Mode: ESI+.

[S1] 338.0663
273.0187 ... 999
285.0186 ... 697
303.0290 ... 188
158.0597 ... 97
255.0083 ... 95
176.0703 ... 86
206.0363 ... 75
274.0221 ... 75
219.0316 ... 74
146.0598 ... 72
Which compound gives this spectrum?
Ion C12H18Cl2N3O4+, likely [M+NH4]+ of C12H14Cl2N2O4; structure open. Likely class: Benzene and substituted derivatives. Confidence 0.86. tR 1.0 min.
Assigned peaks: 146.0598: C9H8NO+ | 158.0597: C10H8NO+ | 176.0703: C10H10NO2+ | 206.0363: C11H9ClNO+ | 219.0316: C11H8ClN2O+ | 255.0083: C11H9Cl2N2O+ (loss of CH9NO3) | 273.0187: C11H11Cl2N2O2+ (loss of CH7NO2) | 285.0186: C12H11Cl2N2O2+ (loss of 2 H2O + NH3) | 303.0290: C12H13Cl2N2O3+ (loss of H2O + NH3)
Chance of each structure for C12H14Cl2N2O4 [M+NH4]+: NC(=O)c1ccc(C(O)C(CO)NC(=O)C(Cl)Cl)cc1 18% | O=CNc1ccc(C(O)C(CO)NC(=O)C(Cl)Cl)cc1 (in silico) 12% | other 70%

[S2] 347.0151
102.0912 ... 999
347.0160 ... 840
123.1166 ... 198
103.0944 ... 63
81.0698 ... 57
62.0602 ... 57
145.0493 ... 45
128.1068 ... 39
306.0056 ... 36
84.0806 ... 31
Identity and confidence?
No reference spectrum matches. No confident formula. Small ions: 123.1166 C9H15+, 102.0912 C5H12NO+, 81.0698 C6H9+, 62.0602 C2H8NO+. tR 1.1 min.

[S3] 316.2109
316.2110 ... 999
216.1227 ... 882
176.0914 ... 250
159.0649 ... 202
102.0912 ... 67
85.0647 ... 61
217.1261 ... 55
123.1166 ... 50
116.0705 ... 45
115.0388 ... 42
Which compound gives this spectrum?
Tentatively COC(=O)CCC(=O)OCCN1C(C)(C)CC(O)CC1(C)C (C16H29NO5, [M+H]+). Confidence 0.63. tR 1.0 min.
Assigned peaks: 85.0647: C5H9O+ | 102.0912: C5H12NO+ | 115.0388: C5H7O3+ | 116.0705: C5H10NO2+ | 123.1166: C9H15+ | 159.0649: C7H11O4+ | 176.0914: C7H14NO4+ | 216.1227: C10H18NO4+ | 316.2110: precursor
Chance of each structure for C16H29NO5 [M+H]+: COC(=O)CCC(=O)OCCN1C(C)(C)CC(O)CC1(C)C 63% | C=C(CC(=O)OC)OOCCN1C(C)(C)CC(O)CC1(C)C 6% | COC(=O)CCC(=O)OCCN1C(C)(C)CCC(O)C1(C)C 3% | other 28%

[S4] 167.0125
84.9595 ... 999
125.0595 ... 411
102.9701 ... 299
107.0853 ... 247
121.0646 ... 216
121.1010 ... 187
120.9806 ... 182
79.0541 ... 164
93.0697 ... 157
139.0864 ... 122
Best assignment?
Probably not a sample metabolite as such: calcium adduct ion, CaC5H7N2O2+. Confidence 0.54. tR 1.0 min.

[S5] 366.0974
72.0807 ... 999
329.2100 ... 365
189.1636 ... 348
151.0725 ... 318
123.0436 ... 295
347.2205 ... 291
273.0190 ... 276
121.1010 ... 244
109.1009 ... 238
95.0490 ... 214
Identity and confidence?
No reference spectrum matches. No confident formula. Small ions: 123.0436 C7H7O2+, 121.1010 C9H13+, 109.1009 C8H13+, 95.0490 C6H7O+, 72.0807 C4H10N+. tR 1.0 min.

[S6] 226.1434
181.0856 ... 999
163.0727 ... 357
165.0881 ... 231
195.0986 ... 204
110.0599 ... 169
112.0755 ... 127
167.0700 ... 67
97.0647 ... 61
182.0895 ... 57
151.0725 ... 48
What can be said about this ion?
Ion C12H20NO3+, likely [M+H]+ of C12H19NO3; structure open. Confidence 0.76. tR 1.0 min.
Assigned peaks: 97.0647: C6H9O+ | 110.0599: C6H8NO+ | 112.0755: C6H10NO+ | 167.0700: C9H11O3+ (loss of C3H9N) | 181.0856: C10H13O3+ (loss of C2H7N)

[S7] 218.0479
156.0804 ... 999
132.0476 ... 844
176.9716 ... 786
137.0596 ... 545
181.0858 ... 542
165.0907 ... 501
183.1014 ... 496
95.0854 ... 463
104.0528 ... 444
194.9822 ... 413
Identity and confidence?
Ion formula probably C8H12NO4S+. This scan alone may not settle the call. tR 1.0 min.

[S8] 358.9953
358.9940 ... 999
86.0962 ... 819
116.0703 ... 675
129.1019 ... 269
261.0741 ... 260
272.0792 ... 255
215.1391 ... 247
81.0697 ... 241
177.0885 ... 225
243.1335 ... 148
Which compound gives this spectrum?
Ion C12H14Cl2KN2O4+, likely [M+K]+ of C12H14Cl2N2O4; structure open. This ion alone may not settle the call. Confidence 0.72. tR 1.1 min.
Assigned peaks: 81.0697: C6H9+ | 86.0962: C5H12N+ | 116.0703: C5H10NO2+ | 129.1019: C6H13N2O+ | 358.9940: precursor

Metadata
Mass spectrometer: Q Exactive
Method: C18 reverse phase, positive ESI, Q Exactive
Run type: pooled QC
Study: Chemical and Genetic Fungal Diversity
